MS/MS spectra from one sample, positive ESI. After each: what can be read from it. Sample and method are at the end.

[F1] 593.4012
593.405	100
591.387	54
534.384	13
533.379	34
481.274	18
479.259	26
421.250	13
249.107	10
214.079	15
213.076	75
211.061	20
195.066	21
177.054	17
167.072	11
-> [M+Na]+ of C32H58O8; best candidate, uncertain: tris(2-ethylhexyl) 2-acetyloxypropane-1,2,3-tricarboxylate, CCCCC(CC)COC(=O)CC(CC(=O)OCC(CC)CCCC)(OC(C)=O)C(=O)OCC(CC)CCCC. (p = 0.56). RT = 8.7 min.
Assigned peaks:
  593.405 C32H58NaO8+ (precursor)
  533.379 C30H54NaO6+
  479.259 C24H40NaO8+
  213.076 C10H13O5+
  211.061 C10H11O5+
  195.066 C10H11O4+
  177.054 C10H9O3+
Chance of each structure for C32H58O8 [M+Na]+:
  tris(2-ethylhexyl) 2-acetyloxypropane-1,2,3-tricarboxylate, CCCCC(CC)COC(=O)CC(CC(=O)OCC(CC)CCCC)(OC(C)=O)C(=O)OCC(CC)CCCC: 0.56
  CC(=O)OC(CC(=O)OCCCCCC(C)C)(CC(=O)OCCCCCC(C)C)C(=O)OCCCCCC(C)C: 0.06
  other: 0.38

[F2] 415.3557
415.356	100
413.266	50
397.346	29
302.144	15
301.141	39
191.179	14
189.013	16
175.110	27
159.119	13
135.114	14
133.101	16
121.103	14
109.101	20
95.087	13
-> Ion C28H47O2+, likely [M+H]+ of C28H46O2; structure open. RT = 8.4 min

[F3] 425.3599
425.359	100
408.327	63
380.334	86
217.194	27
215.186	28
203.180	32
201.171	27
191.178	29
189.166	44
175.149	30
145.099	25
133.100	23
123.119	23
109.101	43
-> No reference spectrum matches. Formula: undetermined. Fragments with one fitting formula: 109.101 C8H13+. RT = 8.6 min

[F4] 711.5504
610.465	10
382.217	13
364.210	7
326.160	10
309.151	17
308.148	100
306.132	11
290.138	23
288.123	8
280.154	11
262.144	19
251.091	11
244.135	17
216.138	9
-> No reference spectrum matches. Formula candidates: C40H75N2O8+ 0.52. If C40H75N2O8+: main product ions: 610.465 C35H64NO7+, 364.210 C20H30NO5+, 326.160 C16H24NO6+, 308.148 C16H22NO5+, 306.132 C16H20NO5+, 290.138 C16H20NO4+, 288.123 C16H18NO4+, 280.154 C15H22NO4+, 262.144 C15H20NO3+, 251.091 C13H15O5+, 216.138 C14H18NO+. RT = 8.8 min

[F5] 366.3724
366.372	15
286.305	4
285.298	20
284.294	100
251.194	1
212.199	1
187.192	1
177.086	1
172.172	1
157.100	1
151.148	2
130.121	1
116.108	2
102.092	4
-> [M+H]+ of C24H47NO; probably N-cyclohexyloctadecanamide, CCCCCCCCCCCCCCCCCC(=O)NC1CCCCC1 or a near isomer. This scan alone may not settle the call. (p = 0.73). RT = 8.8 min.
Assigned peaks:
  366.372 C24H48NO+ (precursor)
  284.294 C18H38NO+
  102.092 C5H12NO+
Chance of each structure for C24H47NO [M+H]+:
  N-cyclohexyloctadecanamide, CCCCCCCCCCCCCCCCCC(=O)NC1CCCCC1: 0.73
  other: 0.27

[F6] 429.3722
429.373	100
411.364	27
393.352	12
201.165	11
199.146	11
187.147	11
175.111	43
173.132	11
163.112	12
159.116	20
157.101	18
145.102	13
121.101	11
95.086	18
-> [M+H]+ of C29H48O2; a weak lead is CCC(CCC(C)C1CCC2C3C(=O)C=C4CC(O)CCC4(C)C3CCC12C)C(C)C or something close to it. (p = 0.50). RT = 8.6 min.
Assigned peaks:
  393.352 C29H45+
  187.147 C14H19+
  175.111 C12H15O+
  173.132 C13H17+
  163.112 C11H15O+
  159.116 C12H15+
  157.101 C12H13+
  145.102 C11H13+
  121.101 C9H13+
  95.086 C7H11+
Chance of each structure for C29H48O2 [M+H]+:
  CCC(CCC(C)C1CCC2C3C(=O)C=C4CC(O)CCC4(C)C3CCC12C)C(C)C: 0.24
  6alpha-hydroxystigmast-4-en-3-one, CCC(CCC(C)C1CCC2C3CC(O)C4=CC(=O)CCC4(C)C3CCC12C)C(C)C: 0.10
  CCC(CCC(C)C1CCC2C3C(C=O)=C4CC(O)CCC4(C)C3CCC12C)C(C)C: 0.05
  other: 0.61

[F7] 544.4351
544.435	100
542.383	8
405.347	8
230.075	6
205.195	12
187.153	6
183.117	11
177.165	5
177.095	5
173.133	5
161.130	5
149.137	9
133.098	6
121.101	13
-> Best ion formula, uncertain: C34H58NO4+. RT = 8.7 min

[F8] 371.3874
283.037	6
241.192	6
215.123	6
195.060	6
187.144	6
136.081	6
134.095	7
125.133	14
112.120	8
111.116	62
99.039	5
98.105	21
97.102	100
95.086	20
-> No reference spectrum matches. Formula candidates: C24H51O2+ 0.65. Top candidate: [M+H]+ of C24H50O2. If C24H51O2+: peaks explained: 125.133 C9H17+, 111.116 C8H15+, 97.102 C7H13+, 95.086 C7H11+. RT = 8.6 min

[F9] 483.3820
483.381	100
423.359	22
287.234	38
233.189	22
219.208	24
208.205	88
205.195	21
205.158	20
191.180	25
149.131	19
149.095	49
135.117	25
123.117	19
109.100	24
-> Ion C32H51O3+, likely [M+H]+ of C32H50O3; structure open. RT = 8.8 min

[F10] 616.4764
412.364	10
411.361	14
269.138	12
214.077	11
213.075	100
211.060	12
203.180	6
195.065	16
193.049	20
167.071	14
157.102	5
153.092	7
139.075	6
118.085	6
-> Reads as siloxane background ion. This scan alone may not settle the call. (p = 0.93). RT = 8.7 min

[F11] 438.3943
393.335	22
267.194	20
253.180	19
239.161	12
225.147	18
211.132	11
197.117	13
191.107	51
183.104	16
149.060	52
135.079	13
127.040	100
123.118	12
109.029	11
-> Best ion formula, uncertain: C27H52NO3+. This scan alone may not settle the call. (p = 0.78). RT = 8.8 min.
Assigned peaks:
  393.335 C25H45O3+
  253.180 C15H25O3+
  197.117 C11H17O3+
  191.107 C12H15O2+
  149.060 C9H9O2+
  135.079 C9H11O+
  127.040 C6H7O3+
  109.029 C6H5O2+

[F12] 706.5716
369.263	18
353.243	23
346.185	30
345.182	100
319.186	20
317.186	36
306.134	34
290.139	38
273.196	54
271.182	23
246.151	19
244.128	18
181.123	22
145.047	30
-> Best ion formula, uncertain: C39H81NO7P+. This scan alone may not settle the call. RT = 8.9 min

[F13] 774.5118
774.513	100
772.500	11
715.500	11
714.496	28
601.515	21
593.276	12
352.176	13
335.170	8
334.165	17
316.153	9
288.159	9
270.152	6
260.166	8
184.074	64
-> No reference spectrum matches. Formula: undetermined. RT = 8.8 min

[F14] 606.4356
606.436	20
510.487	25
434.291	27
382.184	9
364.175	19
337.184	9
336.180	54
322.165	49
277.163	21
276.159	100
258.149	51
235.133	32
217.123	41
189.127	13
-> Best ion formula, uncertain: C35H60NO7+. This scan alone may not settle the call. (p = 0.80). RT = 8.5 min.
Assigned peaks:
  606.436 C35H60NO7+ (precursor)
  434.291 C25H40NO5+
  382.184 C19H28NO7+
  364.175 C19H26NO6+
  336.180 C18H26NO5+
  322.165 C17H24NO5+
  276.159 C16H22NO3+
  258.149 C16H20NO2+
  235.133 C14H19O3+
  217.123 C14H17O2+
  189.127 C13H17O+

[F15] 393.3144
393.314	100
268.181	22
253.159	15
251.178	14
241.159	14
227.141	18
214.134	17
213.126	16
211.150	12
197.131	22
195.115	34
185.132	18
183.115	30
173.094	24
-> Best ion formula, uncertain: C28H41O+. This scan alone may not settle the call. RT = 8.7 min

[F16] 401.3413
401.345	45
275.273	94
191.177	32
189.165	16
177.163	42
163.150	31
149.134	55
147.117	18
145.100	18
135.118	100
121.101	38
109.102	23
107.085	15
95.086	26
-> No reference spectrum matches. Formula: undetermined. Fragments with one fitting formula: 147.117 C11H15+, 145.100 C11H13+, 121.101 C9H13+, 107.085 C8H11+. RT = 8.5 min

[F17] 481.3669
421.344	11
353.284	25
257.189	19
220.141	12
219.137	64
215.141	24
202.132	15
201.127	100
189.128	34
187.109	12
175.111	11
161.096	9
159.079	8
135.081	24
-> Best ion formula, uncertain: C32H49O3+. (p = 0.82). RT = 8.5 min.
Assigned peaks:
  421.344 C30H45O+
  353.284 C25H37O+
  257.189 C18H25O+
  219.137 C14H19O2+
  201.127 C14H17O+
  189.128 C13H17O+
  175.111 C12H15O+
  161.096 C11H13O+
  135.081 C9H11O+

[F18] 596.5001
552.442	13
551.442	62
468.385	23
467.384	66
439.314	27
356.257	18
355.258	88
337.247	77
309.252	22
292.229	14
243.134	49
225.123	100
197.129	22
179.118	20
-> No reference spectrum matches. Formula: undetermined. Precursor loses C2H7N to 551.442. RT = 8.5 min

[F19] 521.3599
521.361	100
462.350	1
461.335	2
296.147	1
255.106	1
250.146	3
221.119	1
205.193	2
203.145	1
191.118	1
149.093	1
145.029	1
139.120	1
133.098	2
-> Composition C32H50NaO4+; not identified further. This scan alone may not settle the call. RT = 8.7 min

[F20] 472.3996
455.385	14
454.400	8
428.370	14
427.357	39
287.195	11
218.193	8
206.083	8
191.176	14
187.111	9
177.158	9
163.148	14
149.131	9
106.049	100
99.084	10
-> Composition C27H54NO5+; not identified further. This scan alone may not settle the call. RT = 8.5 min

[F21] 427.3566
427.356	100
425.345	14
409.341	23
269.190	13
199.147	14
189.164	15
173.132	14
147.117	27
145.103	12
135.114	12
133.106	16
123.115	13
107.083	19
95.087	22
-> Composition C29H47O2+; not identified further. RT = 8.5 min

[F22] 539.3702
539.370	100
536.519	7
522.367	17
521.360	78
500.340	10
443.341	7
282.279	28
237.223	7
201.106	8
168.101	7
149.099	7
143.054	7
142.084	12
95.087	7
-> Best ion formula, uncertain: C32H52NaO5+. This scan alone may not settle the call. (p = 0.79). RT = 8.7 min.
Assigned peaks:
  539.370 C32H52NaO5+ (precursor)
  522.367 C32H51NaO4+•
  521.360 C32H50NaO4+

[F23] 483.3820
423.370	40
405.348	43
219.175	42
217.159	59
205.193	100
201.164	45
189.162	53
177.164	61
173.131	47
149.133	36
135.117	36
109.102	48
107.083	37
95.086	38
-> Ion C32H51O3+, likely [M+H]+ of C32H50O3; structure open. Some main peaks are unassigned, so the spectrum may be mixed. RT = 8.5 min

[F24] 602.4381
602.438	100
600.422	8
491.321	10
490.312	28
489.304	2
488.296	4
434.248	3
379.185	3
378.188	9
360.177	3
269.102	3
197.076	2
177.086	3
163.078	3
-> Best ion formula, uncertain: C34H61NNaO6+. (p = 0.84). RT = 8.8 min.
Assigned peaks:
  602.438 C34H61NNaO6+ (precursor)
  491.321 C26H46NNaO6+•
  490.312 C26H45NNaO6+
  488.296 C26H43NNaO6+
  378.188 C18H29NNaO6+
  360.177 C18H27NNaO5+
  269.102 C13H17O6+

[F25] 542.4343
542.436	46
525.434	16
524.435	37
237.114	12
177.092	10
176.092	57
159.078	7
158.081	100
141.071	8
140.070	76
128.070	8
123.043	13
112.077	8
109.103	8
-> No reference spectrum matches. Formula: undetermined. Fragments with one fitting formula: 128.070 C6H10NO2+. RT = 8.5 min

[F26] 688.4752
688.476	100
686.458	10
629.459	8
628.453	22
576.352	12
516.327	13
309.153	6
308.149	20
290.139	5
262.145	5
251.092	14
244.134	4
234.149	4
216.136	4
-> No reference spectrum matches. Formula candidates: C33H71NO11P+ 0.17; C38H67NNaO8+ 0.09. Precursor loses C2H4O2 to 628.453. RT = 8.8 min

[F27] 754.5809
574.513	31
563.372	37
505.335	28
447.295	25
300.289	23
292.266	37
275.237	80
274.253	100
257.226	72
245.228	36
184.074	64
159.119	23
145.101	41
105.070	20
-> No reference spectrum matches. Formula: undetermined. Fragments with one fitting formula: 145.101 C11H13+, 105.070 C8H9+. RT = 8.5 min

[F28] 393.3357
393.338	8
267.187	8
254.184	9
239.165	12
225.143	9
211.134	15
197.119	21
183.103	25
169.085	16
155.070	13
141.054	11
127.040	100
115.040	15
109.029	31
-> Best ion formula, uncertain: C25H45O3+. This scan alone may not settle the call. (p = 0.82). RT = 8.8 min.
Assigned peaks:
  393.338 C25H45O3+ (precursor)
  239.165 C14H23O3+
  169.085 C9H13O3+
  155.070 C8H11O3+
  141.054 C7H9O3+
  127.040 C6H7O3+
  115.040 C5H7O3+

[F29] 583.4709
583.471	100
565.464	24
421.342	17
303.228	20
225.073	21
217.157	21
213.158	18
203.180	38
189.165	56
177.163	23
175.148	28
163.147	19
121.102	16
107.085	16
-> Composition C38H63O4+; not identified further. RT = 8.8 min

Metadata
Species: Atta texana
MS platform: maXis
Setting: trash location TT
Method: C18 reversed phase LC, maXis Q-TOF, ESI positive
Extract: dichloromethane-methanol (2:1)
Material: ant trash material
Project: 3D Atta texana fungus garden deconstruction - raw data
